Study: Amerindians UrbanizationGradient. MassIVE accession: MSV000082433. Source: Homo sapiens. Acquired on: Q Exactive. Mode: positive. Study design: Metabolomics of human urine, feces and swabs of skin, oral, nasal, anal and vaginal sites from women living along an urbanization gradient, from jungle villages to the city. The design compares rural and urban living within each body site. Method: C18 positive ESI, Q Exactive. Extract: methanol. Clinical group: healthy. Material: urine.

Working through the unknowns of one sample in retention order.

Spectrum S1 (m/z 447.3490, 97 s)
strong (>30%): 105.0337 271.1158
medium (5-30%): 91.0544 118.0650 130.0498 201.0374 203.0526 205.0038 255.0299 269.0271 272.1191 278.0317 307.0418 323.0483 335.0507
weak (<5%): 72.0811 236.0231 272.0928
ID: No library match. No formula scored well. Low-mass fragments fit 130.0498 C5H8NO3+, 118.0650 C8H8N+, 91.0544 C7H7+. Possible markers: 91.0544 (benzyl or tropylium).

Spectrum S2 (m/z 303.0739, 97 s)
strong (>30%): 85.0286 [C4H5O2+] 95.0857 [C7H11+] 303.0734 [C13H16KN2O4+ precursor]
medium (5-30%): 60.0813 [C3H10N+] 70.0292 [C3H4NO+] 81.0701 [C6H9+] 84.0446 [C4H6NO+] 105.0334 [C7H5O+ loss of C6H11KN2O3] 123.0805 [C8H11O+ loss of C5H5KN2O3] 130.0497 [C5H8NO3+ loss of C8H8KNO] 140.0711 [C7H10NO2+ loss of C6H6KNO2] 141.0911 [C8H13O2+ loss of C5H3KN2O2] 172.0426 215.0859 217.0976 [C12H13N2O2+ loss of CH3KO2] 225.1121 257.0955 261.0906
ID: [M+K]+ of C13H16N2O4; best candidate, uncertain: Phenylacetylglutamine, NC(=O)CCC(NC(=O)Cc1ccccc1)C(=O)O. Another ion of the same compound would help confirm this. (p = 0.62)

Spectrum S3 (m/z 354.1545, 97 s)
strong (>30%): 151.0392 [C8H7O3+] 354.1547 [C17H24NO7+ precursor]
medium (5-30%): 60.0813 [C3H10N+] 85.0286 [C4H5O2+] 144.1021 [C7H14NO2+]
weak (<5%): 145.0498 152.0427 152.0702 178.0865 254.1020
ID: Likely formula C17H23NO7 ([M+H]+, ion C17H24NO7+). (p = 0.83).
Ranked candidates for C17H23NO7 [M+H]+: COc1cc(C(=O)CC(=O)OC(CC(=O)[O-])C[N+](C)(C)C)ccc1O (in silico), p=19% | none of these, p=81%

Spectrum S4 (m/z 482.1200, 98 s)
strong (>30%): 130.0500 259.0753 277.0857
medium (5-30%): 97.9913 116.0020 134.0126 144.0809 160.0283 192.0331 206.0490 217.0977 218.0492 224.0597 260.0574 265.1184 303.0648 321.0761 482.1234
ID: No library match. No formula scored well. Low-mass fragments fit 144.0809 C10H10N+, 130.0500 C5H8NO3+.

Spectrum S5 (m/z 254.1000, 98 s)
strong (>30%): 136.0759 [C8H10NO+ loss of C2H7NaO4] 137.0599 [C8H9O2+ loss of C2H8NNaO3] 208.0971 209.0964
medium (5-30%): 76.0396 [C2H6NO2+ loss of C8H11NaO3] 105.0336 [C7H5O+ loss of C3H12NNaO4] 165.0548 [C9H9O3+ loss of CH8NNaO2] 166.0865 [C9H12NO2+ loss of CH5NaO3] 177.0546 [C10H9O3+ loss of H8NNaO2] 179.0705 [C10H11O3+ loss of H6NNaO2] 182.0812 [C9H12NO3+ loss of CH5NaO2]
weak (<5%): 91.0543 119.0493 [C8H7O+ loss of C2H10NNaO4] 123.0444 149.0600 195.0655 212.0914 254.0993 [C10H17NNaO5+ precursor]
ID: Tentative composition C10H17NNaO5+. Another ion of the same compound would help confirm this. (p = 0.87)

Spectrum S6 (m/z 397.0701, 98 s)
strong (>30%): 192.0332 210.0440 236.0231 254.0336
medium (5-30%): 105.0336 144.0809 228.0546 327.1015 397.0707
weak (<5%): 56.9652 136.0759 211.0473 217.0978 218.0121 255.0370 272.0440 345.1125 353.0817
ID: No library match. Candidate ion formulas, none certain: C16H17N2O8S+ (score 0.56, explains 87%). Top candidate: [M+H]+ of C16H16N2O8S. Assuming C16H17N2O8S+: peaks explained: 254.0336 C7H12NO7S+, 236.0231 C7H10NO6S+, 210.0440 C6H12NO5S+, 192.0332 C6H10NO4S+, 144.0809 C10H10N+, 105.0336 C7H5O+.

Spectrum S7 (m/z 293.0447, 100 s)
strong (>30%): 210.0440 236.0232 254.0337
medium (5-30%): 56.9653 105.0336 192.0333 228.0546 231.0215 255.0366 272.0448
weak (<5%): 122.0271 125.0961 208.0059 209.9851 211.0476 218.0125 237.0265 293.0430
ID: Reads as calcium adduct ion (CaC11H13N2O5+). (p = 0.75)

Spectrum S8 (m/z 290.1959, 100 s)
strong (>30%): 59.0497 [C3H7O+] 87.0806 [C5H11O+] 290.1960 [C14H28NO5+ precursor]
medium (5-30%): 60.0813 [C3H10N+] 85.0286 [C4H5O2+] 86.0966 [C5H12N+] 105.0336 [C7H5O+ loss of C7H23NO4]
weak (<5%): 131.0816 144.1019 145.0496 [C6H9O4+ loss of C8H19NO] 224.0505 272.0795
ID: A weak lead: CAR 7:0;O, C14H27NO5, [M+H]+. A better scan would help confirm this. (p = 0.57)

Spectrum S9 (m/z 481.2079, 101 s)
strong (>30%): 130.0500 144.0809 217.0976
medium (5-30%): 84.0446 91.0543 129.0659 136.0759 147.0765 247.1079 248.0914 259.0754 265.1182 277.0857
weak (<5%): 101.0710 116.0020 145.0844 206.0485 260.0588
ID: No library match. Candidate ion formulas, none certain: C25H29N4O6+ (score 0.12, explains 98%). Low-mass fragments fit 147.0765 C5H11N2O3+, 144.0809 C10H10N+, 130.0500 C5H8NO3+, 129.0659 C5H9N2O2+, 91.0543 C7H7+, 84.0446 C4H6NO+.

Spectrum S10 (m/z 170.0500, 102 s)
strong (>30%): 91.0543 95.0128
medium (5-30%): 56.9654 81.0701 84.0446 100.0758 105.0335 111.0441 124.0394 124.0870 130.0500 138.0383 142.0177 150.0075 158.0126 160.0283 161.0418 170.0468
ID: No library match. No formula scored well. Neutral losses: C2H4 to 142.0177. Low-mass fragments fit 91.0543 C7H7+, 81.0701 C6H9+. Possible markers: 91.0543 (benzyl or tropylium).

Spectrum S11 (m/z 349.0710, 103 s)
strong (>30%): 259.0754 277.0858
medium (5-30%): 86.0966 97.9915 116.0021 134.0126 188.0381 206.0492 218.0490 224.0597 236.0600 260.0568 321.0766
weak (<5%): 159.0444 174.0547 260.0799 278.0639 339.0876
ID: Reads as calcium adduct ion (CaC14H17N2O6+). (p = 0.61)

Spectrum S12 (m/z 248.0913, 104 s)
strong (>30%): 84.0446 [C4H6NO+ loss of C9H8O3] 91.0543 [C7H7+ loss of C6H7NO4] 130.0500 [C5H8NO3+ loss of C8H6O]
medium (5-30%): 102.0551 [C4H8NO2+ loss of C9H6O2] 129.0659 136.0759 [C8H10NO+ loss of C5H4O3]
weak (<5%): 83.0606 85.0286 92.0577 131.0535 137.0793
ID: [M+H-H2O]+ of C13H15NO5; a weak lead is N-Phenylacetylglutamic acid, O=C(O)CCC(NC(=O)Cc1ccccc1)C(=O)O or something close to it. Likely class: Carboxylic acids and derivatives. (p = 0.63).
Ranked candidates for C13H15NO5 [M+H-H2O]+: N-Phenylacetylglutamic acid, O=C(O)CCC(NC(=O)Cc1ccccc1)C(=O)O, p=45% | none of these, p=55%

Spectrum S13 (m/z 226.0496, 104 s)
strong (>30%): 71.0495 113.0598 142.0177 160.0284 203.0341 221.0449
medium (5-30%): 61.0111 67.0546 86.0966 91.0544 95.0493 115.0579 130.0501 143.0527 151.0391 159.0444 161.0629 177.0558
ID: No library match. No formula scored well. Low-mass fragments fit 130.0501 C5H8NO3+, 91.0544 C7H7+, 86.0966 C5H12N+, 71.0495 C4H7O+, 67.0546 C5H7+.

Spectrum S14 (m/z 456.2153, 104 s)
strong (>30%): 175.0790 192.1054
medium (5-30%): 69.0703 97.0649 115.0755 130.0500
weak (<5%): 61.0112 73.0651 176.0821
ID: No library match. Candidate ion formulas, none certain: C21H34N3O6S+ (score 0.14, explains 100%). Low-mass fragments fit 130.0500 C5H8NO3+, 69.0703 C5H9+.

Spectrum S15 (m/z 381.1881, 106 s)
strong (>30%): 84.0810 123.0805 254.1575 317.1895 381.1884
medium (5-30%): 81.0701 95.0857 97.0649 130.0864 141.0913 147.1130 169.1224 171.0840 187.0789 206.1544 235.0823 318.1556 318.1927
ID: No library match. Candidate ion formulas, none certain: C16H33N2O4S2+ (score 0.36, explains 100%). Low-mass fragments fit 147.1130 C6H15N2O2+, 141.0913 C8H13O2+, 95.0857 C7H11+, 84.0810 C5H10N+, 81.0701 C6H9+. Possible markers: 84.0810 (lysine or pipecolate immonium).

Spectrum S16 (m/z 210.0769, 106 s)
strong (>30%): 87.0442 [C4H7O2+ loss of C6H5NO2] 98.0602 [C5H8NO+ loss of C5H4O3] 124.0394 [C6H6NO2+ loss of C4H6O2] 135.0442 [C8H7O2+ loss of C2H5NO2] 166.0865 [C9H12NO2+ loss of CO2] 210.0764 [C10H12NO4+ precursor]
medium (5-30%): 69.0338 [C4H5O+ loss of C6H7NO3] 81.0337 [C5H5O+ loss of C5H7NO3] 105.0337 [C7H5O+ loss of C3H7NO3] 107.0492 [C7H7O+ loss of C3H5NO3] 125.0235 [C6H5O3+ loss of C4H7NO] 136.0758 [C8H10NO+ loss of C2H2O3] 147.0918 149.0600 [C9H9O2+ loss of CH3NO2] 164.1070 165.1026 180.0653 [C9H10NO3+ loss of CH2O] 193.0976
ID: Tentative composition C10H12NO4+. (p = 0.76)

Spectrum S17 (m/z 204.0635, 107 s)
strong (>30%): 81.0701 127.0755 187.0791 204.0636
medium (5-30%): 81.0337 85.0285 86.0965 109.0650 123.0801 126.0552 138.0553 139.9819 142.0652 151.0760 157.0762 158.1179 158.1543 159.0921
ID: Tentative composition C9H11NNaO3+. Another ion of the same compound would help confirm this.

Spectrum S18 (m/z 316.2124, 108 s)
strong (>30%): 102.0915 [C5H12NO+] 316.2123 [C16H30NO5+ precursor]
medium (5-30%): 60.0813 [C3H10N+] 62.0606 [C2H8NO+] 81.0701 [C6H9+] 85.0286 [C4H5O2+] 109.0649 [C7H9O+] 123.1169 [C9H15+ loss of C7H15NO5] 137.0599 [C8H9O2+ loss of C8H21NO3] 211.0967
weak (<5%): 84.0810 103.0946 115.0390 [C5H7O3+] 127.0756 128.1070 155.0703 239.0914 257.1020
ID: Likely formula C16H29NO5 ([M+H]+, ion C16H30NO5+). (p = 0.84).
Ranked candidates for C16H29NO5 [M+H]+: CC1(C)CC(OC(=O)CCCC(=O)O)CC(C)(C)N1CCO (in silico), p=5% | COC(=O)CCC(=O)OCCN1C(C)(C)CC(O)CC1(C)C, p=3% | COC(=O)CCC(=O)OC1CC(C)(C)N(CCO)C(C)(C)C1 (in silico), p=3% | none of these, p=89%

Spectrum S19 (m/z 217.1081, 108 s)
strong (>30%): 69.0703 [C5H9+ loss of C5H8O5] 143.0704 [C7H11O3+ loss of C3H6O2] 144.0812 217.1079 [C10H17O5+ precursor]
medium (5-30%): 57.0341 [C3H5O+ loss of C7H12O4] 73.0651 [C4H9O+ loss of C6H8O4] 79.0546 [C6H7+ loss of C4H10O5] 81.0701 [C6H9+ loss of C4H8O5] 93.0698 [C7H9+ loss of C3H8O5] 97.0649 [C6H9O+ loss of C4H8O4] 107.0493 [C7H7O+ loss of C3H10O4] 115.0756 [C6H11O2+ loss of C4H6O3] 122.0965 125.0598 [C7H9O2+ loss of C3H8O3] 135.0805 [C9H11O+ loss of CH6O4] 153.0912 [C9H13O2+ loss of CH2O2 + H2O] 161.0810 [C7H13O4+ loss of C3H4O] 198.1484
ID: Tentative composition C10H17O5+. (p = 0.81)

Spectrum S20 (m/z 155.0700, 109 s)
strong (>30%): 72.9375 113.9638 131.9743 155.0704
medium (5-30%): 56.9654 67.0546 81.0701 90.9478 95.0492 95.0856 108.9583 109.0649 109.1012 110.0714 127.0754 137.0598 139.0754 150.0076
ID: Ion formula C8H11O3+; adduct and structure open. Some main peaks are unassigned, so the spectrum may be mixed.

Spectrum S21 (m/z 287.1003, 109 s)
strong (>30%): 128.1071 [C7H14NO+ loss of C6H2NNaO3] 287.1002 [C13H16N2NaO4+ precursor]
medium (5-30%): 99.0806 [C6H11O+ loss of C7H5N2NaO3] 123.0529 [C4H8N2NaO+ loss of C9H8O3] 124.0759 [C7H10NO+ loss of C6H6NNaO3] 140.0707 [C7H10NO2+ loss of C6H6NNaO2] 151.0481 [C5H8N2NaO2+ loss of C8H8O2] 152.0320 [C5H7NNaO3+ loss of C8H9NO] 270.0736 [C13H13NNaO4+ loss of NH3]
weak (<5%): 81.0701 [C6H9+] 85.0286 [C4H5O2+] 86.0968 [C5H12N+] 110.0966 [C7H12N+ loss of C6H4NNaO4] 130.0501 [C5H8NO3+ loss of C8H8NNaO] 141.0911 [C8H13O2+ loss of C5H3N2NaO2] 147.0769 [C5H11N2O3+ loss of C8H5NaO] 169.0585 [C5H10N2NaO3+ loss of C8H6O] 242.0790 [C12H13NNaO3+ loss of CH3NO]
ID: [M+Na]+ of C13H16N2O4; best candidate, uncertain: Phenylacetylglutamine, NC(=O)CCC(NC(=O)Cc1ccccc1)C(=O)O. (p = 0.51).
Ranked candidates for C13H16N2O4 [M+Na]+: Phenylacetylglutamine, NC(=O)CCC(NC(=O)Cc1ccccc1)C(=O)O, p=51% | none of these, p=49%

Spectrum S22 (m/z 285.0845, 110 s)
strong (>30%): 285.0845 [C13H14N2NaO4+ precursor]
medium (5-30%): 84.0445 [C4H6NO+] 86.0966 197.0686 [C10H10N2NaO+ loss of C3H4O3] 197.1287 220.0971 [C12H14NO3+ loss of CNNaO] 243.0744 [C11H12N2NaO3+ loss of C2H2O] 243.1339
weak (<5%): 85.0286 [C4H5O2+] 91.0543 [C7H7+ loss of C6H7N2NaO4] 129.0660 [C5H9N2O2+ loss of C8H5NaO2] 132.1019 140.0706 [C7H10NO2+ loss of C6H4NNaO2] 166.0535 [C11H6N2+•] 174.0913 [C11H12NO+ loss of C2H2NNaO3] 198.1318 221.0999 222.0865
ID: Likely formula C13H14N2O4 ([M+Na]+, ion C13H14N2NaO4+). Likely class: Indoles and derivatives. Another ion of the same compound would help confirm this. (p = 0.92)

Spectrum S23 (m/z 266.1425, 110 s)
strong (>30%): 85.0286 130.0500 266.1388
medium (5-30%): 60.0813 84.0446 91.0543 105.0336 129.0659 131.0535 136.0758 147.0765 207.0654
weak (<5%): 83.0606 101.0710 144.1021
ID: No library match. Candidate ion formulas, none certain: C11H24NO4S+ (score 0.54, explains 69%). Assuming C11H24NO4S+: peaks explained: 136.0758 C8H10NO+, 130.0500 C5H8NO3+, 105.0336 C7H5O+, 91.0543 C7H7+, 85.0286 C4H5O2+, 84.0446 C4H6NO+, 60.0813 C3H10N+.

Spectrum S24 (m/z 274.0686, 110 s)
strong (>30%): 98.0214 [C2H5NNaO2+ loss of C10H8O3] 135.1169 274.0683 [C12H13NNaO5+ precursor]
medium (5-30%): 69.0702 [C5H9+] 74.0604 [C3H8NO+] 86.0965 93.0699 [C7H9+ loss of C5H4NNaO5] 95.0856 [C7H11+ loss of C5H2NNaO5] 98.9754 105.0337 [C7H5O+ loss of C5H8NNaO4] 107.0857 [C8H11+ loss of C4H2NNaO5] 116.0705 [C5H10NO2+ loss of C7H3NaO3] 122.0276 135.0803 [C9H11O+ loss of C3H2NNaO4] 151.0751 [C9H11O2+ loss of C3H2NNaO3] 177.0547 [C10H9O3+ loss of C2H4NNaO2] 232.9285 250.9380
ID: Likely formula C12H13NO5 ([M+Na]+, ion C12H13NNaO5+). Another ion of the same compound would help confirm this. (p = 0.91)

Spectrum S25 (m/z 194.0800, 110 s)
strong (>30%): 76.0396 [C2H6NO2+ loss of C8H6O] 87.0442 [C4H7O2+ loss of C6H5NO] 91.0543 [C7H7+ loss of C3H5NO3] 105.0336 [C7H5O+ loss of C3H7NO2] 108.0445 [C6H6NO+ loss of C4H6O2] 119.0493 [C8H7O+ loss of C2H5NO2] 135.0442 [C8H7O2+ loss of C2H5NO] 136.0758 [C8H10NO+ loss of C2H2O2] 166.0865 [C9H12NO2+ loss of CO]
medium (5-30%): 58.0657 [C3H8N+ loss of C7H4O3] 80.0498 [C5H6N+ loss of C5H6O3] 107.0492 [C7H7O+ loss of C3H5NO2] 133.1011 138.0661 148.0757 [C9H10NO+ loss of CH2O2] 153.0549 [C8H9O3+ loss of C2H3N] 177.0548 [C10H9O3+ loss of NH3] 194.0811 [C10H12NO3+ precursor]
ID: Likely formula C10H11NO3 ([M+H]+, ion C10H12NO3+). (p = 0.82).
Ranked candidates for C10H11NO3 [M+H]+: Phenylacetylglycine, O=C(O)CNC(=O)Cc1ccccc1, p=27% | none of these, p=73%
